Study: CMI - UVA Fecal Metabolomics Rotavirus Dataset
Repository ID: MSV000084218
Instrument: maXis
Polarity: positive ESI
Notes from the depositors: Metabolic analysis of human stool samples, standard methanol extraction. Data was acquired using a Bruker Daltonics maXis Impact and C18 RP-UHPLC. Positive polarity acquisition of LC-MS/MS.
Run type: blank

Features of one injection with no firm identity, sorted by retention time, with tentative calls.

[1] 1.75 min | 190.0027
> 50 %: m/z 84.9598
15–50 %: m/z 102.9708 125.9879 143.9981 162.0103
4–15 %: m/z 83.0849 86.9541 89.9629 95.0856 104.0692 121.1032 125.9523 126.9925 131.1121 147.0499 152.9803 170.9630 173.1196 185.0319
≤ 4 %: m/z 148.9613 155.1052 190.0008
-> Likely inorganic or metal-containing ion.

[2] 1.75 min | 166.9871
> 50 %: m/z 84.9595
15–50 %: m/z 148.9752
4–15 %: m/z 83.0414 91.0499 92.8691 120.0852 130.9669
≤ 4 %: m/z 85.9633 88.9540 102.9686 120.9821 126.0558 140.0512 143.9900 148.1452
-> Likely inorganic or metal-containing ion.

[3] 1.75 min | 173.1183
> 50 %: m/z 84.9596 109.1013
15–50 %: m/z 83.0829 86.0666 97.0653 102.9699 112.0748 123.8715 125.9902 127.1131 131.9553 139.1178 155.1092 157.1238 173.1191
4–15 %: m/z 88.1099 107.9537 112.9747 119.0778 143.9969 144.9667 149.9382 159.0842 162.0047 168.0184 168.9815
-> Tentative composition C9H17O3+.

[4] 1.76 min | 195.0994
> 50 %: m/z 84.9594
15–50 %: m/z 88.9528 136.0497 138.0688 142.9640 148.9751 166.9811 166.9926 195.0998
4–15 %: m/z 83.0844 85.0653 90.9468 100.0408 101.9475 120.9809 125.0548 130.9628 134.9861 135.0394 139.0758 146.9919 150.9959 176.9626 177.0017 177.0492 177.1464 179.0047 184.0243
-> Composition C9H16NaO3+; not identified further. This ion alone may not settle the call. Much of the strong signal is not assigned to this ion.

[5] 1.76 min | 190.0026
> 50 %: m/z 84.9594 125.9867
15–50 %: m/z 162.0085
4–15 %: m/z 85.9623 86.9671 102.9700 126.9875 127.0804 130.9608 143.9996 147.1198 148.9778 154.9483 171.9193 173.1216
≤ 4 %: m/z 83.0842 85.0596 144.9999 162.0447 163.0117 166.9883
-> Likely inorganic or metal-containing ion.

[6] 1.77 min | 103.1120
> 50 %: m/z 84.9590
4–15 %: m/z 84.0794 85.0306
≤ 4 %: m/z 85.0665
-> Ion C6H15O+, likely [M+H]+ of C6H14O; structure open. Much of the strong signal is not assigned to this ion.

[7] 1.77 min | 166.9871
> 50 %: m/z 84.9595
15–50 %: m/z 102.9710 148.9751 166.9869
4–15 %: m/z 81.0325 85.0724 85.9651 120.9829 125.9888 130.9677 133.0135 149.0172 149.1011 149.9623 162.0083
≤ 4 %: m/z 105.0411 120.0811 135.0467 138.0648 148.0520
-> Likely inorganic or metal-containing ion.

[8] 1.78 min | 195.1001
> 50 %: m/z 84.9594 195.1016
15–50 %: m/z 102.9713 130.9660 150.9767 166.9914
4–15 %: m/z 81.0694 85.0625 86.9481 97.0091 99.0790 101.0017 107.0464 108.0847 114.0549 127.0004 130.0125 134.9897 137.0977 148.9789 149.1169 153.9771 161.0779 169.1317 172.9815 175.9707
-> Small ions: 81.0694 C6H9+.

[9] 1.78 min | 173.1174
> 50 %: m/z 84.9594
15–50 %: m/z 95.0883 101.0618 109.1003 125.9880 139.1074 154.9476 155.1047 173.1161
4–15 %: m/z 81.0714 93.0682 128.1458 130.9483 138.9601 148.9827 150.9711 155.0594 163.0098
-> Ion C9H17O3+, likely [M+H]+ of C9H16O3; structure open. Much of the strong signal is not assigned to this ion.

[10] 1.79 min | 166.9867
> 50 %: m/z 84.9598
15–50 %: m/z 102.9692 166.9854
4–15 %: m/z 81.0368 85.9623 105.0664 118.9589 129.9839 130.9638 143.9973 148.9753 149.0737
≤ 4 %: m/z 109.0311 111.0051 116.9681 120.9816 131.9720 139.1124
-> Likely inorganic or metal-containing ion.

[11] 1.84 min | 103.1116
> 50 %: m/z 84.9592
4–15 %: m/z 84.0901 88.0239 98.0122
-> Composition C6H15O+; not identified further. A better scan would help confirm this. Much of the strong signal is not assigned to this ion.

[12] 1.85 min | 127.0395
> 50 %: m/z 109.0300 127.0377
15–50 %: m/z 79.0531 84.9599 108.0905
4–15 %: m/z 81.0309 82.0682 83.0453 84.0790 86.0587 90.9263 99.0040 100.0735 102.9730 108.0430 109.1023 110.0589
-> Precursor loses H2O to 109.0300.

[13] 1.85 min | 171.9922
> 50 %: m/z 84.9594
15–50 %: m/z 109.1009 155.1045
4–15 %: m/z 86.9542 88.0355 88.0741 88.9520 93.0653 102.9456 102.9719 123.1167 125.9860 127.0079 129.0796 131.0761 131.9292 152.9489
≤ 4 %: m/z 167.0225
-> Unknown.

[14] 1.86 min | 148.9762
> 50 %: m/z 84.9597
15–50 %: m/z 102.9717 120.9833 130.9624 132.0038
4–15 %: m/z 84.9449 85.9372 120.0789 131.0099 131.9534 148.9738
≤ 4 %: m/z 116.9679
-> Probably not a sample metabolite as such: iron adduct ion, FeC2H7NO3+.

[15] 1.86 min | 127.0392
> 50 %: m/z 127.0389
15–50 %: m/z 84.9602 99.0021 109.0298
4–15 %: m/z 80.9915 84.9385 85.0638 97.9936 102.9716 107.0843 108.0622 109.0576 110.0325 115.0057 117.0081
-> Tentative composition C6H7O3+.

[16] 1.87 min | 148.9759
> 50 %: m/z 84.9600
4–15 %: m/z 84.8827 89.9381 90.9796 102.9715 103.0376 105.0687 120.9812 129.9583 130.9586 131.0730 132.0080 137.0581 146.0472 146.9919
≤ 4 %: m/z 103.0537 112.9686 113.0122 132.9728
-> Likely inorganic or metal-containing ion.

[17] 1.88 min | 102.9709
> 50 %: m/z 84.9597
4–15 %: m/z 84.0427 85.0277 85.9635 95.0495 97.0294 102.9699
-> Precursor loses H2O to 84.9597.

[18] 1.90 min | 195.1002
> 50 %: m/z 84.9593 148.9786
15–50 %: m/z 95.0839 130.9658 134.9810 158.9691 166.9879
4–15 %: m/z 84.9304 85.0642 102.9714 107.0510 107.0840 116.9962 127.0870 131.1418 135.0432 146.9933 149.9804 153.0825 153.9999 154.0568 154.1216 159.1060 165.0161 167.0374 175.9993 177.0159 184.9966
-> Small ions: 127.0870 C6H11N2O+.

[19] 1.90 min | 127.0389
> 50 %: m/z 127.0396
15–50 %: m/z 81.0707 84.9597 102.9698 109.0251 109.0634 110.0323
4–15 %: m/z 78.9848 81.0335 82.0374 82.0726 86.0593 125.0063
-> Tentative composition C6H7O3+. A better scan would help confirm this.
